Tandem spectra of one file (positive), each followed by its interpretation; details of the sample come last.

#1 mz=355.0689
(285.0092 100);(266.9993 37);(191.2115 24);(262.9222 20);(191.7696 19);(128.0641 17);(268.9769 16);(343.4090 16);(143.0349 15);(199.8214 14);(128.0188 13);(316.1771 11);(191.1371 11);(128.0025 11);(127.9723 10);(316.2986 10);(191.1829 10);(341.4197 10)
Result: Likely siloxane background ion. This scan alone may not settle the call. (p = 0.93). Eluted at 10 s.

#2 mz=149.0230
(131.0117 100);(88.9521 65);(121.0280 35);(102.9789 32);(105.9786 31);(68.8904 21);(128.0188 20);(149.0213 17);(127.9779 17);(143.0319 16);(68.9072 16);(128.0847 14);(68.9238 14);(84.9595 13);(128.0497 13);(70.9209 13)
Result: The ion is C8H5O3+. Some main peaks are unassigned, so the spectrum may be mixed. Eluted at 49 s.

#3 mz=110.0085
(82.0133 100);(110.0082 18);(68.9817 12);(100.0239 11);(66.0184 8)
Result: Likely magnesium adduct ion: MgC3H4NO2+. (p = 0.71). Eluted at 50 s.

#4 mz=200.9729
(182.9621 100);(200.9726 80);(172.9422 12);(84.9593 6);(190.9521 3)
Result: Likely inorganic or metal-containing ion. (p = 0.80). Eluted at 50 s.

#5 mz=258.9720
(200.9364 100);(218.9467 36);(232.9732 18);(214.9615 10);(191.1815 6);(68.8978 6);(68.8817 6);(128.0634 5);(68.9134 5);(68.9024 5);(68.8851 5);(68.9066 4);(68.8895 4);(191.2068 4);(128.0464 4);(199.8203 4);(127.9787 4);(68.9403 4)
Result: Likely inorganic or metal-containing ion. (p = 0.65). Eluted at 52 s.

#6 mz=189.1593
(130.0857 100) (C6H12NO2+);(84.0803 12) (C5H10N+);(60.0803 11) (C3H10N+);(129.0137 5);(128.0352 3);(128.0497 3);(143.0324 3);(143.0421 3);(68.8820 3);(68.8989 3);(127.9905 2);(128.0690 2);(68.9276 2);(128.1001 2);(128.0082 2);(68.9151 2);(127.9779 2)
Result: The ion is C9H21N2O2+. This scan alone may not settle the call. (p = 0.98). Eluted at 54 s.
Possible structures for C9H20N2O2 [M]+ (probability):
  Nepsilon,nepsilon,nepsilon-trimethyllysine, C[N+](C)(C)CCCCC(N)C(=O)[O-]: 0.39
  none of these: 0.61

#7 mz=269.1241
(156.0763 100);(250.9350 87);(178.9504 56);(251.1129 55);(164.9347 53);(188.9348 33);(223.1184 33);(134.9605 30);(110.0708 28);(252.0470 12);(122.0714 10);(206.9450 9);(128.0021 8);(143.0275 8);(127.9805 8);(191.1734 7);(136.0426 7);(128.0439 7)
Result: C11H17N4O4+; most likely C11H16N4O4 as [M+H]+. No structure assigned. Some main peaks are unassigned, so the spectrum may be mixed. Eluted at 62 s.

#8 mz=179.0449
(151.0497 100) (C7H7N2O2+);(132.0803 68);(80.0490 7) (C5H6N+);(130.0646 6);(68.9072 5);(162.0219 5);(68.8911 4);(68.9231 4);(161.0690 4);(136.0391 4);(143.0368 4);(127.9951 4);(127.9729 3);(128.0096 3);(120.0800 3);(68.9175 3);(128.0358 3);(68.8839 3)
Result: C8H7N2O3+; most likely C8H6N2O3 as [M+H]+. No structure assigned. (p = 0.85). Eluted at 78 s.

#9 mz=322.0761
(304.0657 100) (C11H14NO9+);(276.9538 73);(286.0552 55) (C11H12NO8+);(276.0710 32) (C10H14NO8+);(258.0610 16) (C10H12NO7+);(128.0154 15);(191.2182 13);(128.0676 11);(262.9180 11);(191.1810 10);(145.0499 9) (C6H9O4+);(191.2024 8);(128.1366 8);(127.9733 8);(128.1211 8);(191.1403 7);(146.0526 7);(316.2991 7)
Result: Best ion formula, uncertain: C11H16NO10+. This scan alone may not settle the call. (p = 0.78). Eluted at 81 s.

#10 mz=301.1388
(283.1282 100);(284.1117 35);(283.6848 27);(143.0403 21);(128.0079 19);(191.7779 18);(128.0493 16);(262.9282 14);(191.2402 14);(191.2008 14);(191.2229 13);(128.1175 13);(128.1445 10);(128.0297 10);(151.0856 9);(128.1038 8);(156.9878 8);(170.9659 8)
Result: C13H21N2O6+; most likely C13H20N2O6 as [M+H]+. No structure assigned. Some main peaks are unassigned, so the spectrum may be mixed. Eluted at 87 s.

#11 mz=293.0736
(161.0317 100) (C6H6N2NaO2+);(143.0361 10);(262.9250 10);(191.1741 10);(128.0961 8);(191.2411 8);(127.9919 7);(127.9822 7);(191.7727 7);(70.9212 7);(128.0690 7);(128.1406 6);(128.0195 6) (CH6NO6+);(191.2206 5);(191.2083 5);(128.0499 4) (C9H6N+);(173.0739 4);(128.0434 4)
Result: Best ion formula, uncertain: C11H14N2NaO6+. This ion alone may not settle the call. (p = 0.62). Eluted at 90 s.

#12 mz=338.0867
(162.0544 100) (C9H8NO2+);(283.6850 13);(143.0295 9);(191.2294 6);(128.0959 6);(128.1408 6);(262.9297 6);(128.0445 6);(191.2090 5);(144.0445 5) (C9H6NO+);(191.1882 4);(128.0039 4);(128.0350 4);(128.0538 4);(199.8161 4);(85.9362 3);(128.0648 3);(128.0167 3)
Result: Best ion formula, uncertain: C15H16NO8+. Likely class: Organooxygen compounds. (p = 0.84). Eluted at 94 s.
Possible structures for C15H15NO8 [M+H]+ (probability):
  O=C(OC1C(C(=O)O)OC(O)C(O)C1O)c1c[nH]c2ccccc12: 0.09
  O=C(O)C1OC(Oc2ccc3cccnc3c2O)C(O)C(O)C1O: 0.05
  none of these: 0.86

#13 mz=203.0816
(157.0755 100) (C10H9N2+);(68.8911 10);(143.0330 9);(68.9257 8);(68.9425 8);(68.9081 7);(68.8977 7);(191.2097 7);(162.0215 6);(128.0773 6);(199.8216 6);(85.0275 6) (C4H5O2+);(68.9149 6);(191.2287 6);(128.1204 6);(68.9596 5);(103.0384 5);(128.0946 5)
Result: C11H11N2O2+; most likely C11H10N2O2 as [M+H]+. No structure assigned. (p = 0.88). Eluted at 99 s.

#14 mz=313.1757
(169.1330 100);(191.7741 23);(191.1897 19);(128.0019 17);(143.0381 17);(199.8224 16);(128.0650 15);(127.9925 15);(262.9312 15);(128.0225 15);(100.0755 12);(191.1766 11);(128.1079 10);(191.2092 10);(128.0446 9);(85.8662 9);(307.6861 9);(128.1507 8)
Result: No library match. Formula: undetermined. Eluted at 101 s.

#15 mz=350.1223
(332.1121 100) (C17H18NO6+);(284.0912 77) (C16H14NO4+);(230.0808 29) (C13H12NO3+);(184.0755 23) (C12H10NO+);(143.0366 15);(343.4072 15);(191.7733 14);(314.1017 13) (C17H16NO5+);(262.9234 13);(191.1658 12);(191.2016 12);(191.2162 11);(128.0678 11);(170.0600 10) (C11H8NO+);(128.1044 10);(128.0777 10);(191.1437 10);(128.0435 9)
Result: Best ion formula, uncertain: C17H20NO7+. (p = 0.79). Eluted at 115 s.

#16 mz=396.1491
(220.1172 100) (C9H18NO5+);(378.1383 92) (C15H24NO10+);(191.1329 18);(143.0309 14);(191.2141 14);(262.9243 13);(343.4096 12);(128.0065 12);(127.9913 11);(191.1720 11);(128.0658 10);(127.9622 10);(128.0377 9);(199.8224 9);(127.9506 9);(173.0676 9);(127.9817 9);(128.0168 8)
Result: Best ion formula, uncertain: C15H26NO11+. This scan alone may not settle the call. (p = 0.87). Eluted at 120 s.

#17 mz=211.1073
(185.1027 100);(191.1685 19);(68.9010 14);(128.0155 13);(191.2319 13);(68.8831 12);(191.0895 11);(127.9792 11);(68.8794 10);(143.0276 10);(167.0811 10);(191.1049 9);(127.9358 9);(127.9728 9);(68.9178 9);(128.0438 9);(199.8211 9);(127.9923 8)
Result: The ion is C10H15N2O3+. This scan alone may not settle the call. Some main peaks are unassigned, so the spectrum may be mixed. Eluted at 123 s.

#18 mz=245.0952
(181.0967 100) (C9H13N2O2+);(128.0461 12);(68.9203 10);(68.8866 9);(68.9034 9);(128.0017 8);(68.8895 8);(127.9895 8);(191.1806 8);(68.9058 8);(191.1872 8);(199.8190 8);(70.9209 7);(191.1449 7);(191.2419 7);(143.0289 6);(127.9599 6);(68.8793 6)
Result: Best ion formula, uncertain: C10H17N2O3S+. (p = 0.64). Eluted at 126 s.
Possible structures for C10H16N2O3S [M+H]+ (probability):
  Cyclo(L-Pro-OMet), C[S+]([O-])CCC1NC(=O)C2CCCN2C1=O: 0.18
  none of these: 0.82

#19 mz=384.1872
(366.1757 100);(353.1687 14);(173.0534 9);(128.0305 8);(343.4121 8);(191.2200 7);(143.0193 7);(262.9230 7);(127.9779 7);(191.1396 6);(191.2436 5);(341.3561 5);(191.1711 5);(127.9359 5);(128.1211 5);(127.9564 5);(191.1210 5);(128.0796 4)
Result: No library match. Formula: undetermined. Losses from the precursor: H2O to 366.1757. Eluted at 127 s.

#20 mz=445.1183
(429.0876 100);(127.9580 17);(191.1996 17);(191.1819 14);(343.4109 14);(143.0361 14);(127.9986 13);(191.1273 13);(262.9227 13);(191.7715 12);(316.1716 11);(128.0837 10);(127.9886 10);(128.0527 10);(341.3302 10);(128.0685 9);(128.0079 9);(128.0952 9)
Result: Likely siloxane background ion. This scan alone may not settle the call. (p = 0.93). Eluted at 129 s.

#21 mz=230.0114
(150.0544 100) (C8H8NO2+);(127.9448 8);(128.0176 8);(191.2363 7);(143.0305 7);(191.1200 7);(191.1569 7);(127.9846 6);(68.8912 6);(68.9155 5);(128.0510 5);(199.8205 5);(191.1392 5);(128.0337 5) (C5H6NO3+);(68.8813 5);(68.9044 5);(68.8985 5);(191.1011 5)
Result: C8H8NO5S+; most likely C8H7NO5S as [M+H]+. No structure assigned. (p = 0.80). Eluted at 131 s.

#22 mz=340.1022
(164.0702 100) (C9H10NO2+);(190.9894 11);(143.0310 9);(190.9760 8);(262.9284 8);(191.1966 8);(191.1437 7);(191.0106 7);(191.1187 7);(191.1712 6);(128.0440 6);(127.9964 5);(128.0886 5);(127.9543 5);(128.0372 5);(316.0994 5);(191.2277 5);(191.2217 5)
Result: Best ion formula, uncertain: C15H18NO8+. (p = 0.60). Eluted at 141 s.

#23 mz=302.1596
(225.0752 100) (C11H13O5+);(243.0859 62) (C11H15O6+);(197.0802 46) (C10H13O4+);(113.0591 27) (C6H9O2+);(141.0540 13) (C7H9O3+);(191.1585 10);(191.2362 9);(143.0319 8);(127.9877 8);(262.9272 7);(128.0427 7);(199.8241 6);(191.1339 6);(191.1873 6);(127.9714 6);(128.0013 6);(127.9441 5);(159.0661 4)
Result: The ion is C14H24NO6+. This scan alone may not settle the call. (p = 0.92). Eluted at 154 s.

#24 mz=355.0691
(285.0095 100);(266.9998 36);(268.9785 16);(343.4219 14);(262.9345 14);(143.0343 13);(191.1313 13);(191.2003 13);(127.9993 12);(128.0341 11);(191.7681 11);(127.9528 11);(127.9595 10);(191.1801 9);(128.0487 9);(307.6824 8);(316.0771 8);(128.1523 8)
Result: Likely siloxane background ion. This scan alone may not settle the call. (p = 0.93). Eluted at 166 s.

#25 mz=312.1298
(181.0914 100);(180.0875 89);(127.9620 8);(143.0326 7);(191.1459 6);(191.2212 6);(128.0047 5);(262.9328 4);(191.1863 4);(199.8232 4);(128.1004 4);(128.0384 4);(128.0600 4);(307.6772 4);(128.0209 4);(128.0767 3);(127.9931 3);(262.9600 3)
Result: Best ion formula, uncertain: C12H18N5O5+. Eluted at 169 s.

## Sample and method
Organism: Homo sapiens
Mass spectrometer: LTQ Orbitrap
Treatment: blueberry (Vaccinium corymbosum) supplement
Material: urine
Time: 0 min
Method: positive ionization, DDA, LTQ Orbitrap
Title: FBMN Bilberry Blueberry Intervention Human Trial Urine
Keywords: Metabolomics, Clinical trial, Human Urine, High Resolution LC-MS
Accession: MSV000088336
